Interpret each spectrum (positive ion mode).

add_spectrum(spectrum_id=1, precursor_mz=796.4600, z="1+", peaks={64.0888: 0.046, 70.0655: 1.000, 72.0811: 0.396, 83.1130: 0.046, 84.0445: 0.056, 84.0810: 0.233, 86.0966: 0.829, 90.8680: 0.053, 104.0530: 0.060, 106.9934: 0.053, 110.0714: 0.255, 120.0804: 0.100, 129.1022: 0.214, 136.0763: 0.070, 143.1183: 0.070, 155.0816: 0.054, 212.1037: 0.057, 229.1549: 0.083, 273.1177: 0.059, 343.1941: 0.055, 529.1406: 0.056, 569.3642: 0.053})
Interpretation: By mass alone: 155.0816 C7H11N2O2+, 143.1183 C7H15N2O+, 136.0763 C8H10NO+, 129.1022 C6H13N2O+, 120.0804 C8H10N+, 110.0714 C5H8N3+, 86.0966 C5H12N+, 84.0810 C5H10N+, 84.0445 C4H6NO+, 72.0811 C4H10N+, 70.0655 C4H8N+. Retention 225 s.

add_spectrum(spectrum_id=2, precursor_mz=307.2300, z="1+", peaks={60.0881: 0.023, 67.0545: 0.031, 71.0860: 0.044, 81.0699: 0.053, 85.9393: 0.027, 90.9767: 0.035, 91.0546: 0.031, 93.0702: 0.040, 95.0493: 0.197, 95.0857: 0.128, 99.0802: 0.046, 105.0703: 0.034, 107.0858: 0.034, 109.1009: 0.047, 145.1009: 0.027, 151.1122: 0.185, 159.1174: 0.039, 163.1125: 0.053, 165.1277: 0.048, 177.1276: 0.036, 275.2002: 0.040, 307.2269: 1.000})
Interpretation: Tentative formulas, best first: C16H35O3S+ (84% of fragment height). The first would be C16H34O3S as [M+H]+. Assuming C16H35O3S+: peaks explained: 165.1277 C11H17O+, 151.1122 C10H15O+, 109.1009 C8H13+, 107.0858 C8H11+, 105.0703 C8H9+, 99.0802 C6H11O+, 95.0857 C7H11+, 95.0493 C6H7O+, 93.0702 C7H9+, 91.0546 C7H7+, 81.0699 C6H9+, 71.0860 C5H11+, 67.0545 C5H7+. Retention 410 s.

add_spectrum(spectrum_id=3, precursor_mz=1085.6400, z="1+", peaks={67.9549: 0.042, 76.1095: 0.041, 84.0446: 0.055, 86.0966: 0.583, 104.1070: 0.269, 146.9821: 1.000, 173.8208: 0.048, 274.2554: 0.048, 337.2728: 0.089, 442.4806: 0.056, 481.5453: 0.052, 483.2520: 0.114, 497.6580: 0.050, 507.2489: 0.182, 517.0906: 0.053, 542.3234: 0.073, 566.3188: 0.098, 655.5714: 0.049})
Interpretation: By mass alone: 104.1070 C5H14NO+, 86.0966 C5H12N+, 84.0446 C4H6NO+. Retention 354 s.

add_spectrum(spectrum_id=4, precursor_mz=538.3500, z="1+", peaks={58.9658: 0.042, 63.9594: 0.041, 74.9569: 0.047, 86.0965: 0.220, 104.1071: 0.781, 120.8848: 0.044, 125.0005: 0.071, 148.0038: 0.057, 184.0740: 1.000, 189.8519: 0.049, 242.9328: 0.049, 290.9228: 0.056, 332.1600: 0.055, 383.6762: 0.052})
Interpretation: Likely the lipid LPC 18:1;O (C26H52NO8P, [M+H]+). Confidence 0.89. Retention 301 s.
Peak assignments: m/z 86.0965 C5H12N+; m/z 104.1071 C5H14NO+; m/z 125.0005 C2H6O4P+; m/z 184.0740 C5H15NO4P+

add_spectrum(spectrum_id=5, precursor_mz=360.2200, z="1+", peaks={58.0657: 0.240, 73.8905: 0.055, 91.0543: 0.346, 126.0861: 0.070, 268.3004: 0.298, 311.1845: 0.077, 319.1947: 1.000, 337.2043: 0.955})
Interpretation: By mass alone: 91.0543 C7H7+, 58.0657 C3H8N+. Retention 438 s.

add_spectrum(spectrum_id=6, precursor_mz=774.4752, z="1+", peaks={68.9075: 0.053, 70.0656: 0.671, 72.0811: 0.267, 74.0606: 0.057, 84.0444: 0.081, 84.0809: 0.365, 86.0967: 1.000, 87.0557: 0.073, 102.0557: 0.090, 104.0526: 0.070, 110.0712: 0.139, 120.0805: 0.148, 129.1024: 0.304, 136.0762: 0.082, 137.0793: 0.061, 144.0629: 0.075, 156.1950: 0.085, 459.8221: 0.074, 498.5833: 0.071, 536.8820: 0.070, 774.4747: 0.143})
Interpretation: Ion C37H65N7NaO9+, likely [M+Na]+ of C37H65N7O9; structure open. Class: Polypeptides. This ion alone may not settle the call. Confidence 0.85. Retention 223 s.
Peak assignments: m/z 70.0656 C4H8N+; m/z 72.0811 C4H10N+; m/z 74.0606 C3H8NO+; m/z 84.0444 C4H6NO+; m/z 84.0809 C5H10N+; m/z 86.0967 C5H12N+; m/z 87.0557 C3H7N2O+; m/z 102.0557 C4H8NO2+; m/z 110.0712 C5H8N3+; m/z 120.0805 C8H10N+; m/z 129.1024 C6H13N2O+; m/z 136.0762 C8H10NO+; m/z 774.4747 C37H65N7NaO9+ (precursor)

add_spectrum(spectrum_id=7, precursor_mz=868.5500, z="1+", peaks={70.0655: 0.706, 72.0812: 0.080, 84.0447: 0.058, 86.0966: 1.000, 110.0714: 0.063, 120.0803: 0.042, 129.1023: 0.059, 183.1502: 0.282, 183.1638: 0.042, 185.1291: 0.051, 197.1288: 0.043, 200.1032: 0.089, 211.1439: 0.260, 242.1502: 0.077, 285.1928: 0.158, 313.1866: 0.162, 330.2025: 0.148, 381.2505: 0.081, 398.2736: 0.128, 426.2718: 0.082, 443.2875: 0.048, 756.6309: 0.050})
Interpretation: By mass alone: 129.1023 C6H13N2O+, 110.0714 C5H8N3+, 86.0966 C5H12N+, 84.0447 C4H6NO+, 72.0812 C4H10N+, 70.0655 C4H8N+. Retention 224 s.

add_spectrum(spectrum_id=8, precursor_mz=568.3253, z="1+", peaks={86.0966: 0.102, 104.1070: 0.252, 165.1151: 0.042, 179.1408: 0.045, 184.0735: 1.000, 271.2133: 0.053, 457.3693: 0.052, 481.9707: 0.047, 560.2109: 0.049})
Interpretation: Tentatively the lipid PC 18:1;O2 (C26H50NO10P, [M+H]+). Confidence 0.81. Retention 329 s.
Peak assignments: m/z 86.0966 C5H12N+; m/z 104.1070 C5H14NO+; m/z 184.0735 C5H15NO4P+

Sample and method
Species: Mus musculus
Instrument: Q Exactive
Extract: methanol-water (1:1)
Method: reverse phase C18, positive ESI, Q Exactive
Project: ABX 3D Mouse Plates 1-16
